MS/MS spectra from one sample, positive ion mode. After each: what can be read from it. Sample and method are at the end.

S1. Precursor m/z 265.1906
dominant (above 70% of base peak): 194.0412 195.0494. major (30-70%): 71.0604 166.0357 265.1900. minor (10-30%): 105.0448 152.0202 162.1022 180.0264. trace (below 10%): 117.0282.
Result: The ion is C15H25N2O2+. This scan alone may not settle the call.

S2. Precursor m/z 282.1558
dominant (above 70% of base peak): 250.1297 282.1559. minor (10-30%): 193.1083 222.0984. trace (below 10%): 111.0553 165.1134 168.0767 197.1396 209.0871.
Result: Likely Caffeine, 8-((3-methoxypropyl)amino)-, COCCCNc1nc2c(c(=O)n(C)c(=O)n2C)n1C (C12H19N5O3, [M+H]+). Likely class: Imidazopyrimidines.
Chance of each structure for C12H19N5O3 [M+H]+: Caffeine, 8-((3-methoxypropyl)amino)-, COCCCNc1nc2c(c(=O)n(C)c(=O)n2C)n1C: 0.78; other: 0.22
Peaks: 111.0553 C5H7N2O+ (C7H13N3O2 lost); 168.0767 C7H10N3O2+ (C5H10N2O lost); 193.1083 C9H13N4O+ (C3H7NO2 lost); 222.0984 C9H12N5O2+ (*CNc1nc2c(c(=O)n(C)c(=O)n2C)n1C); 250.1297 C11H16N5O2+ (CH4O lost); 282.1559 C12H20N5O3+ precursor

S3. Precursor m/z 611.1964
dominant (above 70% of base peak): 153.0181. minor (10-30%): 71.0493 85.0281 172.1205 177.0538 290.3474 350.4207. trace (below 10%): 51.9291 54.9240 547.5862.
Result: [M+H]+ of C28H34O15; a weak lead is Hesperidin, COc1ccc(C2CC(=O)c3c(O)cc(OC4OC(COC5OC(C)C(O)C(O)C5O)C(O)C(O)C4O)cc3O2)cc1O or something close to it. Likely class: Flavonoids.
Chance of each structure for C28H34O15 [M+H]+: Neohesperidin, COc1ccc(C2CC(=O)c3c(O)cc(OC4OC(CO)C(O)C(O)C4OC4OC(C)C(O)C(O)C4O)cc3O2)cc1O: 0.09; COc1cc(O)cc(C2CC(=O)c3c(O)cc(OC4OC(CO)C(O)C(O)C4OC4OC(C)C(O)C(O)C4O)cc3O2)c1: 0.08; Hesperidin, COc1ccc(C2CC(=O)c3c(O)cc(OC4OC(COC5OC(C)C(O)C(O)C5O)C(O)C(O)C4O)cc3O2)cc1O: 0.08; COc1ccc(C=CC(=O)c2c(O)cc(OC3OC(CO)C(O)C(O)C3OC3OC(C)C(O)C(O)C3O)cc2O)cc1O: 0.06; other: 0.69
Peaks: 71.0493 C4H7O+; 85.0281 C4H5O2+; 153.0181 C7H5O4+; 177.0538 C10H9O3+

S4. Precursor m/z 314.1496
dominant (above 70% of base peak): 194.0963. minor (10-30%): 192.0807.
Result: The ion is C17H20N3O3+.
Chance of each structure for C17H16N2O3 [M+NH4]+: Eslicarbazepine acetate, CC(=O)OC1Cc2ccccc2N(C(N)=O)c2ccccc21: 0.30; other: 0.70
Peaks: 192.0807 C14H10N+ (C3H10N2O3 lost); 194.0963 C14H12N+ (C3H8N2O3 lost)

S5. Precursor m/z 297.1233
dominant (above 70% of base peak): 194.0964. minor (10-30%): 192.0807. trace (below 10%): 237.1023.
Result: Likely Eslicarbazepine acetate, CC(=O)OC1Cc2ccccc2N(C(N)=O)c2ccccc21 (C17H16N2O3, [M+H]+). Likely class: Benzazepines.
Chance of each structure for C17H16N2O3 [M+H]+: Eslicarbazepine acetate, CC(=O)OC1Cc2ccccc2N(C(N)=O)c2ccccc21: 0.73; other: 0.27
Peaks: 192.0807 C14H10N+ (C3H7NO3 lost); 194.0964 C14H12N+ (C3H5NO3 lost); 237.1023 C15H13N2O+ (*C1Cc2ccccc2N(C(N)=O)c2ccccc21)

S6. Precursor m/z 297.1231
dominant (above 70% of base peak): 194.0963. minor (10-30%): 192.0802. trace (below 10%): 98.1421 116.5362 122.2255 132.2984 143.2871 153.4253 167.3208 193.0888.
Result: Likely Eslicarbazepine acetate, CC(=O)OC1Cc2ccccc2N(C(N)=O)c2ccccc21 (C17H16N2O3, [M+H]+).
Chance of each structure for C17H16N2O3 [M+H]+: Eslicarbazepine acetate, CC(=O)OC1Cc2ccccc2N(C(N)=O)c2ccccc21: 0.80; other: 0.20
Peaks: 192.0802 C14H10N+ (C3H7NO3 lost); 194.0963 C14H12N+ (C3H5NO3 lost)

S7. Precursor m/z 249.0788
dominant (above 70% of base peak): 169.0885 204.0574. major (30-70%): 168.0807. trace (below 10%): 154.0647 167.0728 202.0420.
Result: [M+H]+ of C13H13ClN2O; best candidate, uncertain: Selisistat, NC(=O)C1CCCc2c1[nH]c1ccc(Cl)cc21. Likely class: Indoles and derivatives.
Chance of each structure for C13H13ClN2O [M+H]+: Selisistat, NC(=O)C1CCCc2c1[nH]c1ccc(Cl)cc21: 0.69; N-(6-chloro-2,3,4,9-tetrahydro-1H-carbazol-1-yl)formamide, O=CNC1CCCc2c1[nH]c1ccc(Cl)cc21: 0.04; other: 0.27
Peaks: 168.0807 C12H10N+ (CH4ClNO lost); 169.0885 C12H11N+•; 202.0420 C12H9ClN+ (CH5NO lost); 204.0574 C12H11ClN+ (CH3NO lost)

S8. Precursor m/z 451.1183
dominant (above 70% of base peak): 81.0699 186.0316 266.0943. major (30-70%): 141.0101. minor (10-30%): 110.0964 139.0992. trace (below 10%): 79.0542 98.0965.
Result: [M+H]+ of C22H24Cl2N2O4; best candidate, uncertain: ISRIB, OC(COc1ccc(Cl)cc1)=NC1CCC(N=C(O)COc2ccc(Cl)cc2)CC1. Likely class: Phenol ethers.
Chance of each structure for C22H24Cl2N2O4 [M+H]+: ISRIB, OC(COc1ccc(Cl)cc1)=NC1CCC(N=C(O)COc2ccc(Cl)cc2)CC1: 0.67; CC1(NC(=O)COc2ccc(Cl)cc2)CC(C)(NC(=O)COc2ccc(Cl)cc2)C1: 0.03; other: 0.30
Peaks: 79.0542 C6H7+; 81.0699 C6H9+; 98.0965 C6H12N+; 110.0964 C7H12N+; 141.0101 C7H6ClO+; 186.0316 C8H9ClNO2+; 266.0943 C14H17ClNO2+ (C8H8ClNO2 lost)

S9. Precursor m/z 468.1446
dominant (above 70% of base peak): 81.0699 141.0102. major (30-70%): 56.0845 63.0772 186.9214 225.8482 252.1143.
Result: Ion formula probably C22H28Cl2N3O4+.
Peaks: 81.0699 C6H9+; 141.0102 C7H6ClO+; 252.1143 C14H19ClNO+
